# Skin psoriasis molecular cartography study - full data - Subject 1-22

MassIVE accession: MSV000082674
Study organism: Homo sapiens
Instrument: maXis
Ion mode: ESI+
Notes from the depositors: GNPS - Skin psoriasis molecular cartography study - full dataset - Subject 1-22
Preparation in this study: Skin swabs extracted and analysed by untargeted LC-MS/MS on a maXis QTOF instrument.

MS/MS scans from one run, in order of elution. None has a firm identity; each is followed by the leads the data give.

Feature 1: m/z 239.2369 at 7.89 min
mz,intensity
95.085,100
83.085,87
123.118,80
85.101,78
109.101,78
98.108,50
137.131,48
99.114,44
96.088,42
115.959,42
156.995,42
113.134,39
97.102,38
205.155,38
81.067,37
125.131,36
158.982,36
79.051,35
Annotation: Ion formula C16H31O+; adduct and structure open.

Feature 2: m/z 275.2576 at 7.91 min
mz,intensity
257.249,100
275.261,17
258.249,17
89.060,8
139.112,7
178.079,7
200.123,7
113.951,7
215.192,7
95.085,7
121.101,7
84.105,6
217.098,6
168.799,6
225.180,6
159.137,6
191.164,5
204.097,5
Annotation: Best ion formula, uncertain: C16H35O3+. Estimated probability 0.77.
Peak formulas, by exact mass: 275.261: precursor | 257.249: C16H33O2+ (loss of H2O) | 191.164: C10H23O3+ (loss of C6H12) | 159.137: C9H19O2+ | 139.112: C9H15O+ | 121.101: C9H13+ | 95.085: C7H11+

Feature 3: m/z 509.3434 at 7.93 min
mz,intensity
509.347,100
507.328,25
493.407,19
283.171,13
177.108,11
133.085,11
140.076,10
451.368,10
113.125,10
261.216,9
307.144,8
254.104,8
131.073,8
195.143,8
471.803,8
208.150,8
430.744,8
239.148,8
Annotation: Best ion formula, uncertain: C27H50NaO7+. Another ion of the same compound would help confirm this.

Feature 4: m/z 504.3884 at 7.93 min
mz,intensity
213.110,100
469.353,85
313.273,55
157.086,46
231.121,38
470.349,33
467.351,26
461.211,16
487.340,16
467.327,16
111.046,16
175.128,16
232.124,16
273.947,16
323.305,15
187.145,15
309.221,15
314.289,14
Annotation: Best ion formula, uncertain: C27H54NO7+.

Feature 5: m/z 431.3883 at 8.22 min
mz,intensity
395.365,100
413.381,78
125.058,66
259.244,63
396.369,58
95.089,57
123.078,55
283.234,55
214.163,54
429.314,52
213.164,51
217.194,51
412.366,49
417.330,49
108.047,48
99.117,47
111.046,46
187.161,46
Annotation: Ion formula C29H51O2+; adduct and structure open. This scan alone may not settle the call. Much of the strong signal is not assigned to this ion.

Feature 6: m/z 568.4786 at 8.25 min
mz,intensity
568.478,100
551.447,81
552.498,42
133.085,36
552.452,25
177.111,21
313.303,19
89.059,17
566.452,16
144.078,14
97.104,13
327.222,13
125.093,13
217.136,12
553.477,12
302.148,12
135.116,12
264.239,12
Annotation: Ion formula C30H66NO8+; adduct and structure open. This scan alone may not settle the call.

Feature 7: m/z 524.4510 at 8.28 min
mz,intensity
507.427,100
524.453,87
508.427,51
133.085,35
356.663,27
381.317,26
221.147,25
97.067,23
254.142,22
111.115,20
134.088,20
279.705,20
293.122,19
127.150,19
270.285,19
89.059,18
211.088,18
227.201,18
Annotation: C28H62NO7+; most likely C28H58O7 as [M+NH4]+. No structure assigned.

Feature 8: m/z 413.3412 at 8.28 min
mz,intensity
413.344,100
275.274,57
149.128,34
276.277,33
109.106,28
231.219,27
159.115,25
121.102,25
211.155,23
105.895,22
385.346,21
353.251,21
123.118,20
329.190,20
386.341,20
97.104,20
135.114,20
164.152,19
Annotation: Best ion formula, uncertain: C28H45O2+. Much of the strong signal is not assigned to this ion.

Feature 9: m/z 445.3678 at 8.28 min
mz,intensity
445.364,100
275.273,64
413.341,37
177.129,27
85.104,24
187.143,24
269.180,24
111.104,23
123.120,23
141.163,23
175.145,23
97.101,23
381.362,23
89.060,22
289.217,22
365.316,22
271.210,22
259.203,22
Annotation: Best ion formula, uncertain: C29H49O3+. Much of the strong signal is not assigned to this ion.

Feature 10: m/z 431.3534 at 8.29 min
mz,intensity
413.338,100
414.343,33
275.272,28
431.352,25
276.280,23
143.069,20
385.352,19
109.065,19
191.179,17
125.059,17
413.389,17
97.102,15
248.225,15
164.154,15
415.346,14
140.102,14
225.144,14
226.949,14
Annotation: Best ion formula, uncertain: C28H47O3+. Estimated probability 0.81.
Peak formulas, by exact mass: 431.352: precursor | 413.338: C28H45O2+ (loss of H2O) | 275.272: C20H35+ | 191.179: C14H23+ | 143.069: C7H11O3+ | 125.059: C7H9O2+ | 109.065: C7H9O+ | 97.102: C7H13+

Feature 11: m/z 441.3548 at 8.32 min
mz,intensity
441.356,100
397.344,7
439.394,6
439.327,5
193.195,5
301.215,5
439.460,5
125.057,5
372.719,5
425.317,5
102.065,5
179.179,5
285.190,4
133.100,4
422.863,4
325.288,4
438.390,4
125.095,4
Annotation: Best ion formula, uncertain: C24H50NaO5+. Another ion of the same compound would help confirm this.

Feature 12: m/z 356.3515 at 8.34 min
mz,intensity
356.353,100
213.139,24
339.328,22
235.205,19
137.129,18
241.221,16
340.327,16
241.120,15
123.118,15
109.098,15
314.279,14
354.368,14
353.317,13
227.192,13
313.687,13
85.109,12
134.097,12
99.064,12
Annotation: Best ion formula, uncertain: C22H46NO2+. Much of the strong signal is not assigned to this ion.

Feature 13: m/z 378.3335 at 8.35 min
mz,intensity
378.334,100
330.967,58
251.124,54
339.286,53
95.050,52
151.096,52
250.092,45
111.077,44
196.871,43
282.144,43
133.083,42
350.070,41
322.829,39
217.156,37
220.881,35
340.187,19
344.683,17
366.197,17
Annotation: Best ion formula, uncertain: C22H45NNaO2+. Another ion of the same compound would help confirm this. Much of the strong signal is not assigned to this ion.

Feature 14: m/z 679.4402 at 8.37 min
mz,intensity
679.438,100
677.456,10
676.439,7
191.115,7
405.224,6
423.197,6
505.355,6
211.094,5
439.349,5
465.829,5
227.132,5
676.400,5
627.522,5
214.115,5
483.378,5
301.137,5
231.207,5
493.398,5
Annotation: Best ion formula, uncertain: C36H64NaO10+. Another ion of the same compound would help confirm this.

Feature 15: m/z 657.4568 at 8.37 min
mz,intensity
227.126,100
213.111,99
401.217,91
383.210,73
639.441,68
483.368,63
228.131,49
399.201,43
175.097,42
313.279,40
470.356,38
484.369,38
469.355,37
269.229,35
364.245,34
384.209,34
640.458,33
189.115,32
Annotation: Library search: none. No formula scored well.

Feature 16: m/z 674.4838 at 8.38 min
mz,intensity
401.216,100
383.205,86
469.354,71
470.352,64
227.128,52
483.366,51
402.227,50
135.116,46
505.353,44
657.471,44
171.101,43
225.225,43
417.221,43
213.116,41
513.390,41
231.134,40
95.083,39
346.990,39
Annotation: Ion formula C36H68NO10+; adduct and structure open. This scan alone may not settle the call.

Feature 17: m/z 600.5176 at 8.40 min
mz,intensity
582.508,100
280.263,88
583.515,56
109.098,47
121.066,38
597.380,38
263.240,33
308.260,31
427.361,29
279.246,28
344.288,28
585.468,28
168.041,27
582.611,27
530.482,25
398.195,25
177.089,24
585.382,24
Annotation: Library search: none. No formula scored well. Losses from the precursor: H2O to 582.508.

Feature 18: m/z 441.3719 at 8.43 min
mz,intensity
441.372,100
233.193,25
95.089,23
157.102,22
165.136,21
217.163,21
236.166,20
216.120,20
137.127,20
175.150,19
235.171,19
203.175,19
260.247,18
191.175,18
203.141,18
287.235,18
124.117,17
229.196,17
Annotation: Best ion formula, uncertain: C30H49O2+. Much of the strong signal is not assigned to this ion.

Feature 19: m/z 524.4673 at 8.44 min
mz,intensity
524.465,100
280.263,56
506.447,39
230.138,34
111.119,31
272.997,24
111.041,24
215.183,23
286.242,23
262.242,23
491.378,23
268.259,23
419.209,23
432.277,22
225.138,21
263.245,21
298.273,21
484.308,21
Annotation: Best ion formula, uncertain: C32H62NO4+. Much of the strong signal is not assigned to this ion.

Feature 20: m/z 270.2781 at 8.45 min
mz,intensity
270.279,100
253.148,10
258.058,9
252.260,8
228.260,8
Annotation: Best ion formula, uncertain: C17H36NO+. This scan alone may not settle the call.

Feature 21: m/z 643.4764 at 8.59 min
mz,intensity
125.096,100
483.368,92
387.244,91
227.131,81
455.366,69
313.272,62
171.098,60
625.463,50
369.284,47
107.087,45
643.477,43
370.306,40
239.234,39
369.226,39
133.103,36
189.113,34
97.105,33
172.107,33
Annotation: Best ion formula, uncertain: C36H67O9+. Another ion of the same compound would help confirm this. Much of the strong signal is not assigned to this ion.

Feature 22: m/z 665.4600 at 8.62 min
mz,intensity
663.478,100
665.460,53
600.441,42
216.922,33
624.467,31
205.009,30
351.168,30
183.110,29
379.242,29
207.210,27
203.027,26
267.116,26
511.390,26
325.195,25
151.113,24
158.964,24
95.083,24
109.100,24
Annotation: Best ion formula, uncertain: C36H66NaO9+. Another ion of the same compound would help confirm this.

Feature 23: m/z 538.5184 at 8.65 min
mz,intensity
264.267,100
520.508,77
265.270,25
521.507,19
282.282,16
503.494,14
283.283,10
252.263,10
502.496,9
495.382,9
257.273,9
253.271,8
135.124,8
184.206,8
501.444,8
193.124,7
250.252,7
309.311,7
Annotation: Best ion formula, uncertain: C34H68NO3+. This scan alone may not settle the call. Estimated probability 0.79.
Peak formulas, by exact mass: 520.508: C34H66NO2+ (loss of H2O) | 502.496: C34H64NO+ (loss of 2 H2O) | 264.267: C18H34N+ | 250.252: C17H32N+ | 193.124: C12H17O2+ | 184.206: C12H26N+

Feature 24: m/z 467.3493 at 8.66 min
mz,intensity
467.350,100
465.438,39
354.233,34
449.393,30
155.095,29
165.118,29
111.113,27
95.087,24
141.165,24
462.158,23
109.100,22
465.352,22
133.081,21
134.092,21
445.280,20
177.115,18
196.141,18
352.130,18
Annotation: Ion formula C29H48NaO3+; adduct and structure open. Another ion of the same compound would help confirm this. Much of the strong signal is not assigned to this ion.

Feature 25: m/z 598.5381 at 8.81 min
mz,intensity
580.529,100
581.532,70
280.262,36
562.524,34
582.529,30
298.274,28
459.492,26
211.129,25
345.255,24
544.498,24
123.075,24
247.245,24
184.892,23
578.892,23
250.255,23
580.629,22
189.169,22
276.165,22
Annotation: Tentatively the lipid Cer 36:1;O4 (C36H71NO5, [M+H]+).
